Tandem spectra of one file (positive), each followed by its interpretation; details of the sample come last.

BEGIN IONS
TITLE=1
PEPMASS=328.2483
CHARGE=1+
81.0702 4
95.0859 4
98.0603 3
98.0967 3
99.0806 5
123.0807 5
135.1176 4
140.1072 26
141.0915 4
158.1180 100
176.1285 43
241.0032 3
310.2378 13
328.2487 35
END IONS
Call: [M+H]+ of C18H33NO4; probably CC(C)CC1NC(=O)CCCCCCCC(C)OC(=O)CC1O or a near isomer. Retention 8.9 min.
Peaks:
328.2487 C18H34NO4+ (precursor)
310.2378 C18H32NO3+ loss of H2O
176.1285 C8H18NO3+
158.1180 C8H16NO2+
141.0915 C8H13O2+
140.1072 C8H14NO+
123.0807 C8H11O+
99.0806 C6H11O+
95.0859 C7H11+
81.0702 C6H9+
Candidates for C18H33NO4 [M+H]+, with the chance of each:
CC(C)CC1NC(=O)CCCCCCCC(C)OC(=O)CC1O: 32%
not listed: 68%

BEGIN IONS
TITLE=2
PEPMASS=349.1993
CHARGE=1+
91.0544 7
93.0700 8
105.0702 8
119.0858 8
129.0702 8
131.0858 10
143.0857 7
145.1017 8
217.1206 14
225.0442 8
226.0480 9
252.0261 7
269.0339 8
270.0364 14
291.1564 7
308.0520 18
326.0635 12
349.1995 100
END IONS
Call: Likely formula C18H30O5 ([M+Na]+, ion C18H30NaO5+). This scan alone may not settle the call. Retention 8.9 min.
Peaks:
349.1995 C18H30NaO5+ (precursor)
291.1564 C15H24NaO4+ loss of C3H6O
217.1206 C12H18NaO2+
145.1017 C11H13+
143.0857 C11H11+
131.0858 C10H11+
129.0702 C10H9+
119.0858 C9H11+
105.0702 C8H9+
93.0700 C7H9+
91.0544 C7H7+

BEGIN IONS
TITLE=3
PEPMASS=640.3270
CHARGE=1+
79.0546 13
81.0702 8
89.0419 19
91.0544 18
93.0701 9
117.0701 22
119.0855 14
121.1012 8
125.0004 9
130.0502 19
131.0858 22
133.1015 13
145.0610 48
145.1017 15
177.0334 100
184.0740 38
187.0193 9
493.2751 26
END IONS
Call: Ranked ion formulas (unconfirmed): C31H50N3O9S+ (97% of fragment height). By mass alone: 145.1017 C11H13+, 145.0610 C5H9N2O3+, 133.1015 C10H13+, 131.0858 C10H11+, 130.0502 C5H8NO3+, 121.1012 C9H13+, 119.0855 C9H11+, 117.0701 C9H9+, 93.0701 C7H9+, 91.0544 C7H7+, 81.0702 C6H9+, 79.0546 C6H7+. Retention 8.9 min.

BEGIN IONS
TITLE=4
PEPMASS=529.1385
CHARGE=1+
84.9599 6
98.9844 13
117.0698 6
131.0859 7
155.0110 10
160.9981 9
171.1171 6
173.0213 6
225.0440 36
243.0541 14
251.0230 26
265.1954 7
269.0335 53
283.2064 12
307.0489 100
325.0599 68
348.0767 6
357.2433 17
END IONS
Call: By mass alone: 171.1171 C13H15+, 131.0859 C10H11+, 117.0698 C9H9+. Retention 9.0 min.

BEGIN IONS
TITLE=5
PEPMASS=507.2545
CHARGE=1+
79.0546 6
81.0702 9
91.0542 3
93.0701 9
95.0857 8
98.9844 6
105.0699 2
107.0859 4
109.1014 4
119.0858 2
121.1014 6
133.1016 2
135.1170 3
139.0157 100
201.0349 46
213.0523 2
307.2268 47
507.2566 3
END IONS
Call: By mass alone: 121.1014 C9H13+, 95.0857 C7H11+, 93.0701 C7H9+, 81.0702 C6H9+, 79.0546 C6H7+. Retention 9.0 min.

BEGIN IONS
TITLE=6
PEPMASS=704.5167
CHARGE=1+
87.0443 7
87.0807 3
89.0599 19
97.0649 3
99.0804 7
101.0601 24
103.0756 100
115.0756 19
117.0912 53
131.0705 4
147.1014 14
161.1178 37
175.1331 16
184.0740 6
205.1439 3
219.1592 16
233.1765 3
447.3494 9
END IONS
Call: Likely formula C34H70O13 ([M+NH4]+, ion C34H74NO13+). Retention 9.0 min.
Peaks:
219.1592 C11H23O4+
175.1331 C9H19O3+
161.1178 C8H17O3+
147.1014 C7H15O3+
117.0912 C6H13O2+
115.0756 C6H11O2+
103.0756 C5H11O2+
101.0601 C5H9O2+
99.0804 C6H11O+
89.0599 C4H9O2+
87.0443 C4H7O2+

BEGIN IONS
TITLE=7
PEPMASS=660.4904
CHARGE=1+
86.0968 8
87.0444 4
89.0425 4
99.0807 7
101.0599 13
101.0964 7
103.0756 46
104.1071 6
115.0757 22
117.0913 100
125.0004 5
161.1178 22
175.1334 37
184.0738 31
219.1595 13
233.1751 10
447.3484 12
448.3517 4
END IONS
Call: By mass alone: 161.1178 C8H17O3+, 117.0913 C6H13O2+, 115.0757 C6H11O2+, 104.1071 C5H14NO+, 103.0756 C5H11O2+, 101.0964 C6H13O+, 101.0599 C5H9O2+, 99.0807 C6H11O+, 86.0968 C5H12N+. Retention 9.0 min.

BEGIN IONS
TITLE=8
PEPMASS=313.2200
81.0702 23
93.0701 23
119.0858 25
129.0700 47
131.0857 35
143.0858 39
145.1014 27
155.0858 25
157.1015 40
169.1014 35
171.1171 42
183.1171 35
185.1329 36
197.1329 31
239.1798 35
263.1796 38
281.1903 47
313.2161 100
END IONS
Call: By mass alone: 93.0701 C7H9+, 81.0702 C6H9+. Retention 9.1 min.

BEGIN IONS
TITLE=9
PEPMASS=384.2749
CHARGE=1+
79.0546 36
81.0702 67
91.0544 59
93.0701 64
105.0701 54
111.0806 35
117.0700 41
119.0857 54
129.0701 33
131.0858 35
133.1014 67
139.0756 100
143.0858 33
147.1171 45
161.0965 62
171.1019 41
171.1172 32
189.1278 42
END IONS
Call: Likely formula C21H34O5 ([M+NH4]+, ion C21H38NO5+). Retention 9.1 min.
Peaks:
189.1278 C13H17O+
171.1172 C13H15+
171.1019 C9H15O3+
161.0965 C11H13O+
147.1171 C11H15+
143.0858 C11H11+
139.0756 C8H11O2+
133.1014 C10H13+
131.0858 C10H11+
129.0701 C10H9+
119.0857 C9H11+
117.0700 C9H9+
111.0806 C7H11O+
105.0701 C8H9+
93.0701 C7H9+
91.0544 C7H7+
81.0702 C6H9+
79.0546 C6H7+

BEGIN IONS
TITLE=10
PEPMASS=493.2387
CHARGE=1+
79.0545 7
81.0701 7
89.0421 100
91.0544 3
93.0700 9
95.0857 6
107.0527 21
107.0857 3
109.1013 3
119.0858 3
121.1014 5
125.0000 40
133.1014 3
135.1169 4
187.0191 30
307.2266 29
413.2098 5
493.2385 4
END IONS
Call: By mass alone: 121.1014 C9H13+, 95.0857 C7H11+, 93.0700 C7H9+, 81.0701 C6H9+, 79.0545 C6H7+. Retention 9.2 min.

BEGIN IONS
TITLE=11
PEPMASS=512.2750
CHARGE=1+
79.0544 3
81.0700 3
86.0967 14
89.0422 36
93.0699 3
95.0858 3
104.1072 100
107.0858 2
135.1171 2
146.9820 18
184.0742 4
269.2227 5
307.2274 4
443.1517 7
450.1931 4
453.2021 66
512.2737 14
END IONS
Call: Tentatively the lipid LPC 16:3 (C24H44NO7P, [M+Na]+). Retention 9.2 min.
Peaks:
512.2737 C24H44NNaO7P+ (precursor)
453.2021 C21H35NaO7P+ loss of C3H9N
146.9820 C2H5NaO4P+
104.1072 C5H14NO+
86.0967 C5H12N+

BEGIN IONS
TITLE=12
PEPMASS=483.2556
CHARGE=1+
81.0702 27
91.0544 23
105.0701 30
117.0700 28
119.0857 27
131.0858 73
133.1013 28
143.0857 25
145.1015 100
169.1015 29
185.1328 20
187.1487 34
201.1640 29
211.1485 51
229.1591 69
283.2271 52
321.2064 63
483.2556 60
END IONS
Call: Ranked ion formulas (unconfirmed): C20H39N2O11+ (96% of fragment height). By mass alone: 169.1015 C13H13+, 145.1015 C11H13+, 143.0857 C11H11+, 133.1013 C10H13+, 131.0858 C10H11+, 119.0857 C9H11+, 117.0700 C9H9+, 105.0701 C8H9+, 91.0544 C7H7+, 81.0702 C6H9+. Retention 9.2 min.

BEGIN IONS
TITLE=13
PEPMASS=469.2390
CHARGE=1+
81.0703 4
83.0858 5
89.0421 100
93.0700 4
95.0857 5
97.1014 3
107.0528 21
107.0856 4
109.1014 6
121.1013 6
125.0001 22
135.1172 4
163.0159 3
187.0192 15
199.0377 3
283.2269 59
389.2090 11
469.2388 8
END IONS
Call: By mass alone: 121.1013 C9H13+, 109.1014 C8H13+, 95.0857 C7H11+, 83.0858 C6H11+. Retention 9.3 min.

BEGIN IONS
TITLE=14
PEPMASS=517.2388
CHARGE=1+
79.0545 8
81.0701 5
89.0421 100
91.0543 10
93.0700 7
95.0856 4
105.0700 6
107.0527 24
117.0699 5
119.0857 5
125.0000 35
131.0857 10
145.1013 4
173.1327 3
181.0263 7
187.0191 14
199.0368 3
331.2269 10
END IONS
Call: By mass alone: 131.0857 C10H11+, 117.0699 C9H9+, 105.0700 C8H9+, 93.0700 C7H9+, 91.0543 C7H7+, 79.0545 C6H7+. Retention 9.3 min.

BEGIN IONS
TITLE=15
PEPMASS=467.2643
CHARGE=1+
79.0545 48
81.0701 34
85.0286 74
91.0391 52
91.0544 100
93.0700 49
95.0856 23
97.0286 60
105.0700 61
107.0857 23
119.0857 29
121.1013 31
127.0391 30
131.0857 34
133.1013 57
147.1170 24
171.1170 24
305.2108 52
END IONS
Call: Probably MGMG 16:4, C25H40O9, as [M+H-H2O]+. Retention 9.3 min.
Peaks:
305.2108 C19H29O3+
171.1170 C13H15+
147.1170 C11H15+
133.1013 C10H13+
131.0857 C10H11+
127.0391 C6H7O3+
121.1013 C9H13+
119.0857 C9H11+
107.0857 C8H11+
105.0700 C8H9+
97.0286 C5H5O2+
95.0856 C7H11+
93.0700 C7H9+
91.0544 C7H7+
91.0391 C3H7O3+
85.0286 C4H5O2+
81.0701 C6H9+
79.0545 C6H7+

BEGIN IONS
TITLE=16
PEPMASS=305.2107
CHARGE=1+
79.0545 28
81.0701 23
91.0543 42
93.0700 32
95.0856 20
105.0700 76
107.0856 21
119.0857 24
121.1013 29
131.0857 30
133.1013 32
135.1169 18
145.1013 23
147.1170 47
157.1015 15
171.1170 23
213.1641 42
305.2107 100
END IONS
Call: Tentatively the lipid MG 16:4 (C19H30O4, [M+H-H2O]+). Retention 9.3 min.
Peaks:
305.2107 C19H29O3+ (precursor)
213.1641 C16H21+ loss of C3H8O3
171.1170 C13H15+
157.1015 C12H13+
147.1170 C11H15+
145.1013 C11H13+
135.1169 C10H15+
133.1013 C10H13+
131.0857 C10H11+
121.1013 C9H13+
119.0857 C9H11+
107.0856 C8H11+
105.0700 C8H9+
95.0856 C7H11+
93.0700 C7H9+
91.0543 C7H7+
81.0701 C6H9+
79.0545 C6H7+

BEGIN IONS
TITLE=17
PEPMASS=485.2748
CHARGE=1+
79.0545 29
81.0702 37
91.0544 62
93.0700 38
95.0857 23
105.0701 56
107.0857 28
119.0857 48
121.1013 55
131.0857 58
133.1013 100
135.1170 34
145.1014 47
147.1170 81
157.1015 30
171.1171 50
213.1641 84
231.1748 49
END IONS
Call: Tentatively the lipid MGMG 16:4 (C25H40O9, [M+H]+). Retention 9.3 min.
Peaks:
231.1748 C16H23O+
213.1641 C16H21+
171.1171 C13H15+
157.1015 C12H13+
147.1170 C11H15+
145.1014 C11H13+
135.1170 C10H15+
133.1013 C10H13+
131.0857 C10H11+
121.1013 C9H13+
119.0857 C9H11+
107.0857 C8H11+
105.0701 C8H9+
95.0857 C7H11+
93.0700 C7H9+
91.0544 C7H7+
81.0702 C6H9+
79.0545 C6H7+

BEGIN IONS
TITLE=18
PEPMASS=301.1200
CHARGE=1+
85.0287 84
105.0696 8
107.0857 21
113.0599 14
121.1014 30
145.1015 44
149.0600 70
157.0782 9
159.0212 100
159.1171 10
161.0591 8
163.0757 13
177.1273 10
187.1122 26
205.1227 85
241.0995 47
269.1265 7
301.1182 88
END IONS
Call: Ranked ion formulas (unconfirmed): C14H22O5P+ (92% of fragment height). Top candidate: [M+H]+ of C14H21O5P. Assuming C14H22O5P+: peaks explained: 241.0995 C12H18O3P+, 205.1227 C13H17O2+, 187.1122 C13H15O+, 177.1273 C12H17O+, 163.0757 C10H11O2+, 161.0591 C10H9O2+, 159.1171 C12H15+, 159.0212 C6H8O3P+, 149.0600 C9H9O2+, 145.1015 C11H13+, 121.1014 C9H13+, 113.0599 C6H9O2+, 107.0857 C8H11+, 105.0696 C8H9+, 85.0287 C4H5O2+. Losses from the precursor: C2H4O2 to 241.0995. Retention 9.4 min.

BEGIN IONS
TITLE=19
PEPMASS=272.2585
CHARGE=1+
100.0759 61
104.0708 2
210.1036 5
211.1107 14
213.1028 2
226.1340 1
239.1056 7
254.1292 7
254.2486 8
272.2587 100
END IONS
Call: Ranked ion formulas (unconfirmed): C16H34NO2+ (39% of fragment height). Top candidate: [M+H]+ of C16H33NO2. Assuming C16H34NO2+: fragment formulas: 254.2486 C16H32NO+, 100.0759 C5H10NO+. Losses from the precursor: H2O to 254.2486. Retention 9.4 min.

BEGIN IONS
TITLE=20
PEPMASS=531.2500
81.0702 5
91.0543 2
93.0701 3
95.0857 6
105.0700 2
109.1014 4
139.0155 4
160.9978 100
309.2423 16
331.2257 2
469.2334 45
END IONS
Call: By mass alone: 95.0857 C7H11+, 81.0702 C6H9+. Retention 9.4 min.

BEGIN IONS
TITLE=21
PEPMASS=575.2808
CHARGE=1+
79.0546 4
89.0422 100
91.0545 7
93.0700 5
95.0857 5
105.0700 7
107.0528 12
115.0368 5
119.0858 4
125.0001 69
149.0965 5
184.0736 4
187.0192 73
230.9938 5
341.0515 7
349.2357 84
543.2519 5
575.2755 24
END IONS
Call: By mass alone: 105.0700 C8H9+, 93.0700 C7H9+, 91.0545 C7H7+. Retention 9.4 min.

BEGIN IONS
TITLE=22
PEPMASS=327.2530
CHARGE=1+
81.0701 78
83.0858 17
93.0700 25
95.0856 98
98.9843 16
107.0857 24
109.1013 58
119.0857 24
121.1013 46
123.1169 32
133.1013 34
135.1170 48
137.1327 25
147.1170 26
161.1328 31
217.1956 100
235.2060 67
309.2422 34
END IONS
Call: Tentatively the lipid MG 16:2 (C19H34O4, [M+H]+). Retention 9.4 min.
Peaks:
309.2422 C19H33O3+ loss of H2O
235.2060 C16H27O+ loss of C3H8O3
217.1956 C16H25+
161.1328 C12H17+
147.1170 C11H15+
137.1327 C10H17+
135.1170 C10H15+
133.1013 C10H13+
123.1169 C9H15+
121.1013 C9H13+
119.0857 C9H11+
109.1013 C8H13+
107.0857 C8H11+
95.0856 C7H11+
93.0700 C7H9+
83.0858 C6H11+
81.0701 C6H9+

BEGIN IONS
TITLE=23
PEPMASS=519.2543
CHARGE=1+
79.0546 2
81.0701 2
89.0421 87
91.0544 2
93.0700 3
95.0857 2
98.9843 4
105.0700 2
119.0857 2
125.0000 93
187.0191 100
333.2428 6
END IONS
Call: Ion formula probably C25H44O7PS+. Retention 9.4 min.
Peaks:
333.2428 C21H33O3+
125.0000 C2H6O4P+
98.9843 H4O4P+
89.0421 C4H9S+

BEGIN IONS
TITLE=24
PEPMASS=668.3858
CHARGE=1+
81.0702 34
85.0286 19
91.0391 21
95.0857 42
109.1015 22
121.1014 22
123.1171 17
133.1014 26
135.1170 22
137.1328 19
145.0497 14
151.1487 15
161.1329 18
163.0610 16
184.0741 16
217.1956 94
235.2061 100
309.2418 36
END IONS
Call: Ion formula probably C31H58NO14+. Retention 9.5 min.
Peaks:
309.2418 C19H33O3+
235.2061 C16H27O+
217.1956 C16H25+
184.0741 C9H12O4+•
163.0610 C6H11O5+
161.1329 C12H17+
151.1487 C11H19+
145.0497 C6H9O4+
137.1328 C10H17+
135.1170 C10H15+
133.1014 C10H13+
123.1171 C9H15+
121.1014 C9H13+
109.1015 C8H13+
95.0857 C7H11+
91.0391 C3H7O3+
85.0286 C4H5O2+
81.0702 C6H9+

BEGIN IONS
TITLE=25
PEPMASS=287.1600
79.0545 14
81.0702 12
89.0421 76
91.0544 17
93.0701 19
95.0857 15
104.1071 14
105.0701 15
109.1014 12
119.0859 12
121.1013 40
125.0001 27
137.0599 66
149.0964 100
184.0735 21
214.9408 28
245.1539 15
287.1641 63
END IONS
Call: By mass alone: 149.0964 C10H13O+, 121.1013 C9H13+, 119.0859 C9H11+, 109.1014 C8H13+, 105.0701 C8H9+, 104.1071 C5H14NO+, 95.0857 C7H11+, 93.0701 C7H9+, 91.0544 C7H7+, 81.0702 C6H9+, 79.0545 C6H7+. Retention 9.5 min.

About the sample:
Sample origin: Pseudo-nitzschia delicatissima
Mass spectrometer: Q-Exactive
Preparation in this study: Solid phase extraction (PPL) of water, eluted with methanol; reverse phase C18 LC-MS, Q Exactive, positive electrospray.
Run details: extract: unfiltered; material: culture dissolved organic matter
Title: Pseudonitzschia Metabolomes
